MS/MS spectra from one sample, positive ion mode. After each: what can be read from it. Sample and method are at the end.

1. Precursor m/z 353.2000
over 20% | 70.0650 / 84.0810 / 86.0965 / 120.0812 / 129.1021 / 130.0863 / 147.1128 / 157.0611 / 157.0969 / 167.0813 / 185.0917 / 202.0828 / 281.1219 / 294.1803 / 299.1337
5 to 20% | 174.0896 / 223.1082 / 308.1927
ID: Small ions: 167.0813 C8H11N2O2+, 157.0969 C7H13N2O2+, 147.1128 C6H15N2O2+, 130.0863 C6H12NO2+, 129.1021 C6H13N2O+, 86.0965 C5H12N+, 84.0810 C5H10N+, 70.0650 C4H8N+. Observed at 3.1 min.

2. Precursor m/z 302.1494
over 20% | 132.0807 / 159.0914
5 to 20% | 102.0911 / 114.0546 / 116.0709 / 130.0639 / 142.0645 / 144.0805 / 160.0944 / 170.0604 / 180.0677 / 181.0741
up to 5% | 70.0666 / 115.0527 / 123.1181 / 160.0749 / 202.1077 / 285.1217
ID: Likely trp-pro, NC(Cc1c[nH]c2ccccc12)C(=O)N1CCCC1C(=O)O or a close isomer (C16H19N3O3, [M+H]+). Observed at 3.3 min.
Candidates for C16H19N3O3 [M+H]+, with the chance of each: trp-pro, NC(Cc1c[nH]c2ccccc12)C(=O)N1CCCC1C(=O)O 83%; other 17%
Peak formulas, by exact mass: 102.0911: C5H12NO+; 114.0546: C5H8NO2+; 116.0709: C5H10NO2+; 132.0807: C9H10N+; 142.0645: C10H8N+; 144.0805: C10H10N+; 159.0914: C10H11N2+; 160.0749: C10H10NO+; 170.0604: C11H8NO+; 180.0677: C12H8N2+•

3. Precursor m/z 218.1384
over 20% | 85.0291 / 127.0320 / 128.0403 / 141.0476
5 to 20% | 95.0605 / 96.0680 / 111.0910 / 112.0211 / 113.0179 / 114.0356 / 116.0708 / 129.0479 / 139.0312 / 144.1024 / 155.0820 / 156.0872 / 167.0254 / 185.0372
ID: Ion formula probably C10H20NO4+. Some main peaks are unassigned, so the spectrum may be mixed. Observed at 0.6 min.

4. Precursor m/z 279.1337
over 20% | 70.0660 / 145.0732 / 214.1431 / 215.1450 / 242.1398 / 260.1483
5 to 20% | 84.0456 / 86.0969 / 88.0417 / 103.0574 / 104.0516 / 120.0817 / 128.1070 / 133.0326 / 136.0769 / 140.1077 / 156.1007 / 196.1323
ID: Composition C14H19N2O4+; not identified further. This scan alone may not settle the call. Observed at 0.7 min.

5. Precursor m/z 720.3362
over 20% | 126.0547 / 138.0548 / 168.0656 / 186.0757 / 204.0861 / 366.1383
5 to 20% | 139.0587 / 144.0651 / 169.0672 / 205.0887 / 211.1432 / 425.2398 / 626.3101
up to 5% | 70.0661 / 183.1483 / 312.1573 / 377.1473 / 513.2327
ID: Small ions: 168.0656 C8H10NO3+, 144.0651 C6H10NO3+, 138.0548 C7H8NO2+, 126.0547 C6H8NO2+. Observed at 3.3 min.

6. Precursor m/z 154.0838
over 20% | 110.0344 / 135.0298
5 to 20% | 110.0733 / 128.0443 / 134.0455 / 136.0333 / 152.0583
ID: Composition C6H13NNaO2+; not identified further. This ion alone may not settle the call. Some main peaks are unassigned, so the spectrum may be mixed. Observed at 0.5 min.

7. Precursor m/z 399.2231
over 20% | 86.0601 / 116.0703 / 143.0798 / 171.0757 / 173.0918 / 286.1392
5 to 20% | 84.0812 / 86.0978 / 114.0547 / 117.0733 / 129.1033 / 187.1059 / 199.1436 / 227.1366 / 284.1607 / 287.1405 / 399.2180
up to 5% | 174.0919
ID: Ion formula probably C18H31N4O6+. Observed at 2.6 min.
Peak formulas, by exact mass: 84.0812: C5H10N+; 86.0601: C4H8NO+; 114.0547: C5H8NO2+; 116.0703: C5H10NO2+; 171.0757: C7H11N2O3+; 173.0918: C7H13N2O3+; 174.0919: C11H12NO+; 199.1436: C10H19N2O2+; 284.1607: C13H22N3O4+; 286.1392: C12H20N3O5+

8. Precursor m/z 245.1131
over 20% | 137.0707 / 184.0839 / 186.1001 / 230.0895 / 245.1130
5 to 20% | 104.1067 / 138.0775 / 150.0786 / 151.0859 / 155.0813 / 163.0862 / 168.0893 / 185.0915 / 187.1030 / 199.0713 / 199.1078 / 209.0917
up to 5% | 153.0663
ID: [M+H]+ of C10H16N2O5, probably Palythine, COC1=C(NCC(=O)O)CC(O)(CO)CC1=N. Observed at 0.3 min.
Candidates for C10H16N2O5 [M+H]+, with the chance of each: Palythine, COC1=C(NCC(=O)O)CC(O)(CO)CC1=N 81%; other 19%
Peak formulas, by exact mass: 104.1067: C5H14NO+; 137.0707: C7H9N2O+; 150.0786: C8H10N2O+•; 151.0859: C8H11N2O+; 153.0663: C7H9N2O2+; 155.0813: C7H11N2O2+; 163.0862: C9H11N2O+; 184.0839: C8H12N2O3+•; 185.0915: C8H13N2O3+ (piece *NC1=C(OC)C(=N)CC(O)(CO)C1); 199.0713: C8H11N2O4+; 199.1078: C9H15N2O3+; 209.0917: C10H13N2O3+; 230.0895: C9H14N2O5+•; 245.1130: C10H17N2O5+ precursor

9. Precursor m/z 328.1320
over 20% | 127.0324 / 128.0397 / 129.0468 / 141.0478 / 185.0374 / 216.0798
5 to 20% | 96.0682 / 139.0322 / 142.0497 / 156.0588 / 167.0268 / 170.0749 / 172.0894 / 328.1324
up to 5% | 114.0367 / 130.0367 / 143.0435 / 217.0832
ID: Tentative formulas, best first: C14H22N3O4S+ (score 0.52, explains 78%). The first would be C14H21N3O4S as [M+H]+. If C14H22N3O4S+: main product ions: 216.0798 C8H14N3O2S+, 185.0374 C7H9N2O2S+, 172.0894 C7H14N3S+, 170.0749 C7H12N3S+, 167.0268 C7H7N2OS+, 156.0588 C6H10N3S+, 141.0478 C6H9N2S+, 139.0322 C6H7N2S+, 127.0324 C5H7N2S+, 114.0367 C5H8NS+. Observed at 0.6 min.

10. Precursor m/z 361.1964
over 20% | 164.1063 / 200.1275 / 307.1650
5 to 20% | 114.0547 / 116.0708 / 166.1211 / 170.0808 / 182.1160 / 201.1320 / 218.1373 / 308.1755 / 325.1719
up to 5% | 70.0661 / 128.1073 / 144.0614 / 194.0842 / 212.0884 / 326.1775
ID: Ion formula probably C16H29N2O7+. Observed at 2.6 min.
Peak formulas, by exact mass: 114.0547: C5H8NO2+; 116.0708: C5H10NO2+; 128.1073: C7H14NO+; 164.1063: C10H14NO+; 170.0808: C8H12NO3+; 200.1275: C10H18NO3+; 307.1650: C16H23N2O4+

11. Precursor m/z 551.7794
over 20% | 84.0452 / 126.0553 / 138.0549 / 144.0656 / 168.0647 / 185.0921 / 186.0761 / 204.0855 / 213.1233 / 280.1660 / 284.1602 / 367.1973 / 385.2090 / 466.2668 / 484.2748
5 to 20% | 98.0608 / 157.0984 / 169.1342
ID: Small ions: 144.0656 C6H10NO3+, 138.0549 C7H8NO2+, 126.0553 C6H8NO2+. Observed at 3.2 min.

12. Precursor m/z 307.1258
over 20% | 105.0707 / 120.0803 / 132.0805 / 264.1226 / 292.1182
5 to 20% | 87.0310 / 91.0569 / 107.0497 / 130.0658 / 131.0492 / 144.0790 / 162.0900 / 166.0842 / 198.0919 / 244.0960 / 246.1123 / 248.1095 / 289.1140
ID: Small ions: 132.0805 C9H10N+, 120.0803 C8H10N+. Observed at 0.8 min.

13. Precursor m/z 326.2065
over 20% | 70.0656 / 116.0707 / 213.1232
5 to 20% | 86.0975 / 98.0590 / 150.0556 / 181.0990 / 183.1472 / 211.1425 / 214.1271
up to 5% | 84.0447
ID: [M+H]+ of C16H27N3O4; a weak lead is Ile-Pro-Pro, CCC(C)C(N)C(=O)N1CCCC1C(=O)N1CCCC1C(=O)O or something close to it. Observed at 2.4 min.
Candidates for C16H27N3O4 [M+H]+, with the chance of each: Ile-Pro-Pro, CCC(C)C(N)C(=O)N1CCCC1C(=O)N1CCCC1C(=O)O 18%; Leu-Pro-Pro, CC(C)CC(N)C(=O)N1CCCC1C(=O)N1CCCC1C(=O)O 18%; other 64%
Peak formulas, by exact mass: 70.0656: C4H8N+; 98.0590: C5H8NO+; 116.0707: C5H10NO2+; 150.0556: C8H8NO2+; 213.1232: C10H17N2O3+

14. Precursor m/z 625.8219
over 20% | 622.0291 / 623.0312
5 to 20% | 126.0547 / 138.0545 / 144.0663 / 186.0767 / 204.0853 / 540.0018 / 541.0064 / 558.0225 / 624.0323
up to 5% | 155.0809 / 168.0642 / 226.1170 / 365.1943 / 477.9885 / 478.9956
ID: Small ions: 138.0545 C7H8NO2+, 126.0547 C6H8NO2+. Observed at 3.2 min.

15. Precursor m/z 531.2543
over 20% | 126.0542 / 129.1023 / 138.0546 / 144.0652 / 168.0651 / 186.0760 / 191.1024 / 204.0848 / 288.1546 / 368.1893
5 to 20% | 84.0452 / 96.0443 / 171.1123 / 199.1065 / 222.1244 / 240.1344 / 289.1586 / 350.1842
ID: Small ions: 171.1123 C8H15N2O2+, 168.0651 C8H10NO3+, 144.0652 C6H10NO3+, 138.0546 C7H8NO2+, 129.1023 C6H13N2O+, 96.0443 C5H6NO+. Observed at 2.5 min.

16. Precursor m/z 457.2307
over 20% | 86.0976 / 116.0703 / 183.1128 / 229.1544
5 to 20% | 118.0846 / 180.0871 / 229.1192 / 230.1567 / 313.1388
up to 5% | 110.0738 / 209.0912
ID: Ion formula probably C20H33N4O8+. Observed at 2.4 min.
Candidates for C10H16N2O4 [2M+H]+, with the chance of each: Pyroglutamylvaline, CC(C)C(NC(=O)C1CCC(=O)N1)C(=O)O 30%; other 70%
Peak formulas, by exact mass: 116.0703: C5H10NO2+; 180.0871: C6H14NO5+; 183.1128: C9H15N2O2+; 209.0912: C10H13N2O3+; 229.1544: C11H21N2O3+; 313.1388: C14H21N2O6+

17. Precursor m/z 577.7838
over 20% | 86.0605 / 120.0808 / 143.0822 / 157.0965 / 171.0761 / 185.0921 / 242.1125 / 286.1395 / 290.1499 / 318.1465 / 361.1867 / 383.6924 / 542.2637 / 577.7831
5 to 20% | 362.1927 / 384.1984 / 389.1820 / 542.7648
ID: Small ions: 171.0761 C7H11N2O3+, 120.0808 C8H10N+. Observed at 3.1 min.

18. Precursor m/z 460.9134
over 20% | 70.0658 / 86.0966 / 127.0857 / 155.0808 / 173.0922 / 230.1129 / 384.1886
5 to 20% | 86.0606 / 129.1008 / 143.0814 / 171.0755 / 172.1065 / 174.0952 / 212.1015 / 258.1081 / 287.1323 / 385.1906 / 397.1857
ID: Small ions: 173.0922 C7H13N2O3+, 143.0814 C6H11N2O2+, 86.0966 C5H12N+. Observed at 3.1 min.

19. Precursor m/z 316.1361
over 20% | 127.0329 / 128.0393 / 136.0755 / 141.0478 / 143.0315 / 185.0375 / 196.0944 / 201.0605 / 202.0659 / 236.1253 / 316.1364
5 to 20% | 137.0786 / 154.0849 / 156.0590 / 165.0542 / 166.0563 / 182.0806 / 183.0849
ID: Ion formula probably C12H23NNaO7+. This scan alone may not settle the call. Observed at 0.5 min.

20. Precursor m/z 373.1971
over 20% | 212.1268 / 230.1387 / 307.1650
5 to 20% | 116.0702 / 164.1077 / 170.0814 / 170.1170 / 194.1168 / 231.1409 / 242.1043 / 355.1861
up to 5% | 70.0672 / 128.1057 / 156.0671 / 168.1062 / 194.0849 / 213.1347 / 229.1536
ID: Ion formula probably C17H29N2O7+. This ion alone may not settle the call. Observed at 2.5 min.
Peak formulas, by exact mass: 116.0702: C5H10NO2+; 164.1077: C10H14NO+; 170.0814: C8H12NO3+; 170.1170: C9H16NO2+; 194.1168: C11H16NO2+; 230.1387: C11H20NO4+; 307.1650: C16H23N2O4+; 355.1861: C17H27N2O6+

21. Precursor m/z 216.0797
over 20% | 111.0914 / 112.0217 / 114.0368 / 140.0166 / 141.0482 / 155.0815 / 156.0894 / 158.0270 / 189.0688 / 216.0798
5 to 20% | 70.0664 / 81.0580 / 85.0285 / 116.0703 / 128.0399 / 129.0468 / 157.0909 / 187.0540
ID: Ion formula probably C8H14N3O2S+. This spectrum alone may not be enough to confirm it. Observed at 0.4 min.
Candidates for C8H13N3O2S [M+H]+, with the chance of each: Ovothiol B, CNC(Cc1c(S)ncn1C)C(=O)O 47%; other 53%
Peak formulas, by exact mass: 85.0285: C4H5O2+; 111.0914: C6H11N2+; 112.0217: C5H6NS+; 114.0368: C5H8NS+; 116.0703: C5H10NO2+; 140.0166: C6H6NOS+; 141.0482: C6H9N2S+; 155.0815: C7H11N2O2+; 158.0270: C6H8NO2S+; 187.0540: C7H11N2O2S+; 189.0688: C7H13N2O2S+; 216.0798: C8H14N3O2S+ precursor

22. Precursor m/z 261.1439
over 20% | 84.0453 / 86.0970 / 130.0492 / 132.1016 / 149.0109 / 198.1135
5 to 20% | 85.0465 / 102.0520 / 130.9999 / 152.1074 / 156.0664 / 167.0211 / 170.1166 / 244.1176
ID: Ion formula probably C11H21N2O5+. This spectrum alone may not be enough to confirm it. Observed at 2.3 min.

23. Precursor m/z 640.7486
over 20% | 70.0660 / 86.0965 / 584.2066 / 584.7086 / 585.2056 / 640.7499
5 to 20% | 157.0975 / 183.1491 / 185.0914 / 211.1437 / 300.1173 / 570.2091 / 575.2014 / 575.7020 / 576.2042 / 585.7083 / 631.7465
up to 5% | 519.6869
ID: Small ions: 157.0975 C7H13N2O2+, 86.0965 C5H12N+. Observed at 2.6 min.

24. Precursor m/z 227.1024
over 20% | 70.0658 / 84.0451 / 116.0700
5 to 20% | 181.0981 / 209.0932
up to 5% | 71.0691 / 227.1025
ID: Ion formula probably C10H15N2O4+. This spectrum alone may not be enough to confirm it. Observed at 1.2 min.
Candidates, with the chance of each: PyroGlu-Pro, O=C1CCC(C(=O)N2CCCC2C(=O)O)N1 as [M+H]+ 37%; Glu-Pro, NC(CCC(=O)O)C(=O)N1CCCC1C(=O)O as [M+H-H2O]+ 4%; other 59%
Peak formulas, by exact mass: 70.0658: C4H8N+; 84.0451: C4H6NO+; 116.0700: C5H10NO2+; 227.1025: C10H15N2O4+ precursor

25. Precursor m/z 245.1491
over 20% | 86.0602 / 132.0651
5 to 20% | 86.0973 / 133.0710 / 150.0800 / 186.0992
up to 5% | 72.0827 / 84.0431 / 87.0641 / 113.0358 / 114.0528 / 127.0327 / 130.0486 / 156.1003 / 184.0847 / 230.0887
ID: [M+H]+ of C11H20N2O4; a weak lead is hexanoylglutamine, CCCCCC(=O)NC(CCC(N)=O)C(=O)O or something close to it. This spectrum alone may not be enough to confirm it. Observed at 0.6 min.
Candidates for C11H20N2O4 [M+H]+, with the chance of each: hexanoylglutamine, CCCCCC(=O)NC(CCC(N)=O)C(=O)O 23%; other 77%
Peak formulas, by exact mass: 86.0602: C4H8NO+; 86.0973: C5H12N+; 132.0651: C5H10NO3+

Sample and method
Source given for the study: food metagenome
Mass spectrometer: maXis
Preparation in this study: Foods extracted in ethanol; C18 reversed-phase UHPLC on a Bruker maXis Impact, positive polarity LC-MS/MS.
Dose: 10x dilution
Method: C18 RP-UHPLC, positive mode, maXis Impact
Material: food
Extract: ethanol
Data set: FOOD Project - Plate 1
